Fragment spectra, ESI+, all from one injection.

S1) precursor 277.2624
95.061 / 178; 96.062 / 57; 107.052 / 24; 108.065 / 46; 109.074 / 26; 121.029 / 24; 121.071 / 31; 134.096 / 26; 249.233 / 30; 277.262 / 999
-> Best ion formula, uncertain: C18H33N2+. This scan alone may not settle the call. It comes off at 8.1 min.

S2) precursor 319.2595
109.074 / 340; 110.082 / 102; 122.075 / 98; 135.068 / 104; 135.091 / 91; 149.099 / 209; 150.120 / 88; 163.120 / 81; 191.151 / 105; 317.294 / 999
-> Ion formula C19H36NaO2+; adduct and structure open. This ion alone may not settle the call. Much of the strong signal is not assigned to this ion. It comes off at 8.4 min.

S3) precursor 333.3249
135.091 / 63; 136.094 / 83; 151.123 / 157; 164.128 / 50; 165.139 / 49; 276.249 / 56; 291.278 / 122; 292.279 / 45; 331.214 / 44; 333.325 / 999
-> Ion formula C22H41N2+; adduct and structure open. This scan alone may not settle the call. It comes off at 8.9 min.

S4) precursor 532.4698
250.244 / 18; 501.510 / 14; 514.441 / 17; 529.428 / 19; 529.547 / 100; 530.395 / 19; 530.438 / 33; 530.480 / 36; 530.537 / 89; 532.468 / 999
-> Best ion formula, uncertain: C34H62NO3+. This scan alone may not settle the call. It comes off at 8.9 min.

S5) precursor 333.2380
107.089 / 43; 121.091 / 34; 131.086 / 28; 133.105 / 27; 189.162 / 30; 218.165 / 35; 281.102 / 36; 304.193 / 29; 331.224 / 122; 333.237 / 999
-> Best ion formula, uncertain: C21H33O3+. This scan alone may not settle the call. It comes off at 7.3 min.

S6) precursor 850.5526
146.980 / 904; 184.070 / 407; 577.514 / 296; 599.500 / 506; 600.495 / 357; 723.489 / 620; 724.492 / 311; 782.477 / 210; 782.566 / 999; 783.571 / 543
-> Best ion formula, uncertain: C45H82NNaO10P+. This ion alone may not settle the call. (p = 0.77). It comes off at 8.7 min.
Peaks:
- m/z 146.980 C2H5NaO4P+

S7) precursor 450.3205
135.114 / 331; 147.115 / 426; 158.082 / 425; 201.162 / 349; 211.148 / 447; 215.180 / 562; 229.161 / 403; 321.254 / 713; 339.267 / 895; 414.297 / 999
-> Likely Glycoursodeoxycholic acid, CC(CCC(=O)NCC(=O)O)C1CCC2C3C(O)CC4CC(O)CCC4(C)C3CCC12C (C26H43NO5, [M+H]+). This scan alone may not settle the call. (p = 0.78). It comes off at 6.6 min.
Chance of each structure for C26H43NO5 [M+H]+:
- Glycoursodeoxycholic acid, CC(CCC(=O)NCC(=O)O)C1CCC2C3C(O)CC4CC(O)CCC4(C)C3CCC12C: 78%
- glycodeoxycholic acid, CC(CCC(=O)NCC(=O)O)C1CCC2C3CCC4CC(O)CCC4(C)C3CC(O)C12C: 3%
- not listed: 19%
Peaks:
- m/z 414.297 C26H40NO3+ loss of 2 H2O
- m/z 339.267 C24H35O+ loss of C2H9NO4
- m/z 321.254 C24H33+ loss of C2H11NO5
- m/z 215.180 C16H23+
- m/z 211.148 C16H19+
- m/z 201.162 C15H21+
- m/z 147.115 C11H15+

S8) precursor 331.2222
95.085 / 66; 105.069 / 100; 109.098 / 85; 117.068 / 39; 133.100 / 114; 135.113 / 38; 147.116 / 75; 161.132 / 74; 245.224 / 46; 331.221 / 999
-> Tentatively the lipid FA 18:3;O methyl ester (C19H32O3, [M+Na]+). This ion alone may not settle the call. (p = 0.64). It comes off at 7.0 min.
Peaks:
- m/z 331.221 precursor
- m/z 161.132 C12H17+ loss of C7H15NaO3
- m/z 147.116 C11H15+ loss of C8H17NaO3
- m/z 133.100 C10H13+ loss of C9H19NaO3
- m/z 105.069 C8H9+
- m/z 95.085 C7H11+

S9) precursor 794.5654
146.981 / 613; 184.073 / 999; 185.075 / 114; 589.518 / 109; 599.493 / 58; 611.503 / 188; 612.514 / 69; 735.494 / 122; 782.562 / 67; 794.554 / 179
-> Ion C45H81NO8P+, likely [M+H]+ of C45H80NO8P; structure open. Likely class: Glycerophospholipids. This scan alone may not settle the call. (p = 0.90). It comes off at 9.0 min.
Peaks:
- m/z 735.494 C42H72O8P+ loss of C3H9N
- m/z 611.503 C40H67O4+ loss of C5H14NO4P
- m/z 589.518 C38H69O4+
- m/z 184.073 C5H15NO4P+

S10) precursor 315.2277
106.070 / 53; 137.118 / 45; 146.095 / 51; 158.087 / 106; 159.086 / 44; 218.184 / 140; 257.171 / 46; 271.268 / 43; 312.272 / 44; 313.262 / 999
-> Ion formula C19H32NaO2+; adduct and structure open. This ion alone may not settle the call. Much of the strong signal is not assigned to this ion. It comes off at 7.8 min.

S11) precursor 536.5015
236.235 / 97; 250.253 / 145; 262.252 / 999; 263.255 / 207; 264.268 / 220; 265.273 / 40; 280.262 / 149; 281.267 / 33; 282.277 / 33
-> Tentatively the lipid Cer 34:2;O2 (C34H65NO3, [M+H]+). (p = 0.54). It comes off at 9.0 min.
Peaks:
- m/z 280.262 C18H34NO+
- m/z 264.268 C18H34N+
- m/z 262.252 C18H32N+
- m/z 250.253 C17H32N+
- m/z 236.235 C16H30N+

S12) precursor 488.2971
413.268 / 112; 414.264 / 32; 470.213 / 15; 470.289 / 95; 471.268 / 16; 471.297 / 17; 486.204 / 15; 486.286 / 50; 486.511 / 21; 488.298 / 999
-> Tentatively glycocholic acid, CC(CCC(=O)NCC(=O)O)C1CCC2C3C(O)CC4CC(O)CCC4(C)C3CC(O)C12C or a related isomer (C26H43NO6, [M+Na]+). Likely class: Steroids and steroid derivatives. (p = 0.52). It comes off at 9.0 min.
Peaks:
- m/z 488.298 precursor
- m/z 471.268 C26H40NaO6+ loss of NH3
- m/z 470.289 C26H41NNaO5+ loss of H2O
- m/z 414.264 C25H36NO4+ loss of CH7NaO2
- m/z 413.268 C26H37O4+ loss of H6NNaO2

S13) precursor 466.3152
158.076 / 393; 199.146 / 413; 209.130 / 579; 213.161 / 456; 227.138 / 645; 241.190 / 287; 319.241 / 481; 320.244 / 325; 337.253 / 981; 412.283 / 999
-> Likely glycocholic acid, CC(CCC(=O)NCC(=O)O)C1CCC2C3C(O)CC4CC(O)CCC4(C)C3CC(O)C12C (C26H43NO6, [M+H]+). (p = 0.86). It comes off at 8.5 min.
Chance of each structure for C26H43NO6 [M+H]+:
- glycocholic acid, CC(CCC(=O)NCC(=O)O)C1CCC2C3C(O)CC4CC(O)CCC4(C)C3CC(O)C12C: 86%
- not listed: 14%
Peaks:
- m/z 412.283 C26H38NO3+ loss of 3 H2O
- m/z 337.253 C24H33O+ loss of C2H11NO5
- m/z 320.244 C16H34NO5+ loss of C10H10O
- m/z 319.241 C24H31+ loss of C2H13NO6
- m/z 213.161 C16H21+
- m/z 209.130 C16H17+
- m/z 199.146 C15H19+

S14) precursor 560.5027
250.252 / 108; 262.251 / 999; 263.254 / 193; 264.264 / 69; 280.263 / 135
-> Tentatively the lipid Cer 36:4;O2 (C36H65NO3, [M+H]+). (p = 0.51). It comes off at 8.8 min.
Peaks:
- m/z 280.263 C18H34NO+
- m/z 262.251 C18H32N+
- m/z 250.252 C17H32N+

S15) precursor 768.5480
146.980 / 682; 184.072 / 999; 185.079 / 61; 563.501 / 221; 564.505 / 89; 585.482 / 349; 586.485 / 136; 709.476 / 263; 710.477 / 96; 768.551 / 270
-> Best ion formula, uncertain: C43H79NO8P+. It comes off at 8.3 min.
Peaks:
- m/z 768.551 precursor
- m/z 709.476 C40H70O8P+ loss of C3H9N
- m/z 585.482 C38H65O4+ loss of C5H14NO4P
- m/z 563.501 C36H67O4+
- m/z 185.079 C9H13O4+
- m/z 184.072 C5H15NO4P+

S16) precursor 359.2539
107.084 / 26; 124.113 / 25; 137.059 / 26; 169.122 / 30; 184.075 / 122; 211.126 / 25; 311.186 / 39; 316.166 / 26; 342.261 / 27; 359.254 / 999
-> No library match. Tentative formulas, best first: C18H35N2O5+, score 0.19. Small ions: 169.122 C10H17O2+, 124.113 C8H14N+. It comes off at 7.6 min.

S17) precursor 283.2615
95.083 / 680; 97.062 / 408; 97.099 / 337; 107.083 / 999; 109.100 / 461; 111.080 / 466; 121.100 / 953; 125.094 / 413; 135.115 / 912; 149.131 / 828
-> Ion C18H35O2+, likely [M+H]+ of C18H34O2; structure open. (p = 0.91). It comes off at 7.6 min.
Peaks:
- m/z 149.131 C11H17+ loss of C7H18O2
- m/z 135.115 C10H15+ loss of C8H20O2
- m/z 125.094 C8H13O+ loss of C10H22O
- m/z 121.100 C9H13+ loss of C9H22O2
- m/z 111.080 C7H11O+ loss of C11H24O
- m/z 109.100 C8H13+ loss of C10H22O2
- m/z 97.099 C7H13+ loss of C11H22O2

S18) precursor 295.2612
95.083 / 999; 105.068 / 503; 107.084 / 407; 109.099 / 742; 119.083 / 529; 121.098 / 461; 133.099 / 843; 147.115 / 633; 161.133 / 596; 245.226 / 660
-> Ion C19H35O2+, likely [M+H]+ of C19H34O2; structure open. (p = 0.81). It comes off at 8.1 min.
Peaks:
- m/z 245.226 C18H29+ loss of CH6O2
- m/z 161.133 C12H17+ loss of C7H18O2
- m/z 147.115 C11H15+ loss of C8H20O2
- m/z 133.099 C10H13+ loss of C9H22O2
- m/z 119.083 C9H11+ loss of C10H24O2
- m/z 109.099 C8H13+ loss of C11H22O2
- m/z 107.084 C8H11+ loss of C11H24O2
- m/z 105.068 C8H9+ loss of C11H26O2
- m/z 95.083 C7H11+

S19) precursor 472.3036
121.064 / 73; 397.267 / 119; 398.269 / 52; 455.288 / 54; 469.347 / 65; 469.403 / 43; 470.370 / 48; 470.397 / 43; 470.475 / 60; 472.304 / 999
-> Best ion formula, uncertain: C28H42NO5+. It comes off at 9.0 min.

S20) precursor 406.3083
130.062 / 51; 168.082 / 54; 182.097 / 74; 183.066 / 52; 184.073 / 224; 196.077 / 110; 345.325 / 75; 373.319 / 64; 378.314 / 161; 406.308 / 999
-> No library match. No confident formula. Losses from the precursor: CO to 378.314. It comes off at 8.4 min.

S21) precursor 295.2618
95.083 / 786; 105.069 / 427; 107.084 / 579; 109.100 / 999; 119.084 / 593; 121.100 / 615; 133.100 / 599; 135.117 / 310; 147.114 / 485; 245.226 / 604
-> Ion C19H35O2+, likely [M+H]+ of C19H34O2; structure open. (p = 0.83). It comes off at 7.1 min.
Peaks:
- m/z 245.226 C18H29+ loss of CH6O2
- m/z 135.117 C10H15+ loss of C9H20O2
- m/z 133.100 C10H13+ loss of C9H22O2
- m/z 121.100 C9H13+ loss of C10H22O2
- m/z 119.084 C9H11+ loss of C10H24O2
- m/z 109.100 C8H13+ loss of C11H22O2
- m/z 107.084 C8H11+ loss of C11H24O2
- m/z 105.069 C8H9+ loss of C11H26O2

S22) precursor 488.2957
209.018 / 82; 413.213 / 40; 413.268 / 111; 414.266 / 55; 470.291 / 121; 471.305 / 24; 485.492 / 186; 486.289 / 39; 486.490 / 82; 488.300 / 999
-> Best ion formula, uncertain: C26H43NNaO6+. It comes off at 8.5 min.

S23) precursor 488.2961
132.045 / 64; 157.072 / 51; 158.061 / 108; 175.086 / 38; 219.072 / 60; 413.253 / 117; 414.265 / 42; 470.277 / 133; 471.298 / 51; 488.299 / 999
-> Best ion formula, uncertain: C26H43NNaO6+. This scan alone may not settle the call. It comes off at 7.9 min.

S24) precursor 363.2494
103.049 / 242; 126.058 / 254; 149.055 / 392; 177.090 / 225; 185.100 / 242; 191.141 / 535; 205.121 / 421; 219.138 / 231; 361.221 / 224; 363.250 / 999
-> Best ion formula, uncertain: C20H36NaO4+. This ion alone may not settle the call. It comes off at 6.7 min.

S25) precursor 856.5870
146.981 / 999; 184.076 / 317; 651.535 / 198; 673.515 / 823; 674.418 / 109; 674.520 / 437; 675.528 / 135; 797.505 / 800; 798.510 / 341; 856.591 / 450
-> Ion C48H84NNaO8P+, likely [M+Na]+ of C48H84NO8P; structure open. Likely class: Glycerophospholipids. This scan alone may not settle the call. (p = 0.78). It comes off at 8.5 min.
Peaks:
- m/z 797.505 C45H75NaO8P+ loss of C3H9N
- m/z 674.418 C38H61NO7P+ loss of C10H23NaO
- m/z 184.076 C12H10NO+
- m/z 146.981 C2H5NaO4P+

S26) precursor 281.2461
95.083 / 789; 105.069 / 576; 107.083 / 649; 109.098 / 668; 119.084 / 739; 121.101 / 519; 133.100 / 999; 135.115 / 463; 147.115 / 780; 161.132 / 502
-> Ion formula C18H33O2+; adduct and structure open. This scan alone may not settle the call. Much of the strong signal is not assigned to this ion. It comes off at 7.3 min.

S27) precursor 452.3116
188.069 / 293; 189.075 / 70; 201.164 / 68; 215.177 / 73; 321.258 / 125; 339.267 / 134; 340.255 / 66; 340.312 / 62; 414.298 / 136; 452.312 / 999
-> Best ion formula, uncertain: C27H43NNaO3+. This scan alone may not settle the call. (p = 0.64). It comes off at 7.6 min.
Peaks:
- m/z 452.312 precursor
- m/z 321.258 C24H33+ loss of C3H10NNaO3
- m/z 201.164 C15H21+
- m/z 188.069 C11H10NO2+

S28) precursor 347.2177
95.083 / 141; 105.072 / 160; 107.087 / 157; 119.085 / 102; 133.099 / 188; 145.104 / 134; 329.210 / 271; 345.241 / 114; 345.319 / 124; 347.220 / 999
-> Best ion formula, uncertain: C21H31O4+. This ion alone may not settle the call. It comes off at 6.6 min.

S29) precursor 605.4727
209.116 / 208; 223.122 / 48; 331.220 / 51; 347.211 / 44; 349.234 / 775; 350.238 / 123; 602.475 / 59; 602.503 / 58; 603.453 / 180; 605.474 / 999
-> Best ion formula, uncertain: C35H66NaO6+. (p = 0.77). It comes off at 9.0 min.
Peaks:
- m/z 605.474 precursor
- m/z 349.234 C19H34NaO4+
- m/z 331.220 C19H32NaO3+
- m/z 209.116 C12H17O3+

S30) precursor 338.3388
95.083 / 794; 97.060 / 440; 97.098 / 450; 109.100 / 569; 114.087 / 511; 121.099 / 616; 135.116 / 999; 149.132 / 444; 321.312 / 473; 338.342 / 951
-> Ion formula C22H44NO+; adduct and structure open. This scan alone may not settle the call. It comes off at 8.3 min.

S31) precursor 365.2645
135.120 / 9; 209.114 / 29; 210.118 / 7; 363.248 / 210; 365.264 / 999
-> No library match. Tentative formulas, best first: C22H37O4+, score 0.17. It comes off at 7.1 min.

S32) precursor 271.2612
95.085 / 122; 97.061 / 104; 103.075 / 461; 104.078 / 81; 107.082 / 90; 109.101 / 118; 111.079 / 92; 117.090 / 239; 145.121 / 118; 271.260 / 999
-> Tentatively Methyl hexadecanoate, CCCCCCCCCCCCCCCC(=O)OC or a related isomer (C17H34O2, [M+H]+). Likely class: Fatty Acyls. (p = 0.70). It comes off at 8.3 min.
Chance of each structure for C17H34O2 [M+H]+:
- Methyl hexadecanoate, CCCCCCCCCCCCCCCC(=O)OC: 28%
- not listed: 72%
Peaks:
- m/z 271.260 precursor
- m/z 145.121 C8H17O2+ loss of C9H18
- m/z 117.090 C6H13O2+ loss of C11H22
- m/z 111.079 C7H11O+ loss of C10H24O
- m/z 109.101 C8H13+ loss of C9H22O2
- m/z 103.075 C5H11O2+ loss of C12H24
- m/z 95.085 C7H11+ loss of C10H24O2

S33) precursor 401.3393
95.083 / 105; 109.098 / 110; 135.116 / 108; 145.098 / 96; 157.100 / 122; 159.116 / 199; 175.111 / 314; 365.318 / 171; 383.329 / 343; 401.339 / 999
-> Tentatively 7-Oxocholesterol, CC(C)CCCC(C)C1CCC2C3C(=O)C=C4CC(O)CCC4(C)C3CCC12C (C27H44O2, [M+H]+). (p = 0.58). It comes off at 8.1 min.
Chance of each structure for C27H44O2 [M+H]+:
- 7-Oxocholesterol, CC(C)CCCC(C)C1CCC2C3C(=O)C=C4CC(O)CCC4(C)C3CCC12C: 58%
- CC(C)CCCC(C)C1CCC2C3CCC45OC4C(=O)CCC5(C)C3CCC12C: 6%
- CC(C)CCCC(C)C1CCC2C3C(=O)C=C4CCCC(O)C4(C)C3CCC12C: 5%
- alfacalcidol, C=C1C(=CC=C2CCCC3(C)C2CCC3C(C)CCCC(C)C)CC(O)CC1O: 4%
- CC(C)CCCC(C)C1CCC2C3C(C=O)=C4CC(O)CCC4(C)C3CCC12C: 3%
- not listed: 24%
Peaks:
- m/z 401.339 precursor
- m/z 383.329 C27H43O+ loss of H2O
- m/z 365.318 C27H41+ loss of 2 H2O
- m/z 175.111 C12H15O+
- m/z 159.116 C12H15+
- m/z 157.100 C12H13+
- m/z 135.116 C10H15+

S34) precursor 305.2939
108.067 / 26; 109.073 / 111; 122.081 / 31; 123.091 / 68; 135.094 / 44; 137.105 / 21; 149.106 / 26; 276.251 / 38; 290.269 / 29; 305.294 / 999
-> Best ion formula, uncertain: C20H37N2+. This scan alone may not settle the call. It comes off at 8.4 min.

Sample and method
Source given for the study: animalia
Acquired on: maXis
Preparation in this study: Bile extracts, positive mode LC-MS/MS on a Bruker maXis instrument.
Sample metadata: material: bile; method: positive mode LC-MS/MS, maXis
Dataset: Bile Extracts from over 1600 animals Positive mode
Tags: Bile Acids, Animals, Bile Salts
